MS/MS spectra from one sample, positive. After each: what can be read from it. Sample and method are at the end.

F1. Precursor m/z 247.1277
large, above 33% of base peak: 84.0436 [C4H6NO+] 184.0970. medium, 8-33%: 84.0800 [C5H10N+] 85.0101 129.1025 130.0497 [C5H8NO3+] 138.0908 [C8H12NO+] 156.0990 185.1008 230.1002 [C10H16NO5+].
Result: Tentatively gamma-glutamylvaline, CC(C)C(NC(=O)CCC(N)C(=O)O)C(=O)O (C10H18N2O5, [M+H]+). Class: Carboxylic acids and derivatives. This scan alone may not settle the call. Estimated probability 0.65. Retention 27 s.
Chance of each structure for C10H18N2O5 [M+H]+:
  gamma-glutamylvaline, CC(C)C(NC(=O)CCC(N)C(=O)O)C(=O)O: 0.65
  2-amino-5-[[(1S)-1-carboxybutyl]amino]-5-oxopentanoic acid, CCCC(NC(=O)CCC(N)C(=O)O)C(=O)O: 0.07
  something else: 0.28

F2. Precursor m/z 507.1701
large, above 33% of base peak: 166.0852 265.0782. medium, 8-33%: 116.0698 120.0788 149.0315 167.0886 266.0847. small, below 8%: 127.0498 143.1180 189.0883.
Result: By mass alone: 127.0498 C5H7N2O2+, 116.0698 C5H10NO2+. Retention 34 s.

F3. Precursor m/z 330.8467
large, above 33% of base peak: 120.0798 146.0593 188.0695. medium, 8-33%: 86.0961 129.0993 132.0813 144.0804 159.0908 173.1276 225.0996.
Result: By mass alone: 120.0798 C8H10N+, 86.0961 C5H12N+. Retention 148 s.

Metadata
Species: Mus musculus
Instrument: maXis
Preparation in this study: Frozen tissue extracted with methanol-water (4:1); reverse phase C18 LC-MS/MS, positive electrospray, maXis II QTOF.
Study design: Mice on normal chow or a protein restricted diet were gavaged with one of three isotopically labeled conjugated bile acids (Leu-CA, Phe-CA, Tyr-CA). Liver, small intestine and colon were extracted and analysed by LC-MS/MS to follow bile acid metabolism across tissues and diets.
Treatment: gavage of labeled Phe-CA
Medium: protein restricted
Sex: female
Material: small intestine
Extract: methanol-water (4:1)
Method: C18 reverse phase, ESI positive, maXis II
Latitude and longitude as deposited: 32.88 N, 117.23 W
Project: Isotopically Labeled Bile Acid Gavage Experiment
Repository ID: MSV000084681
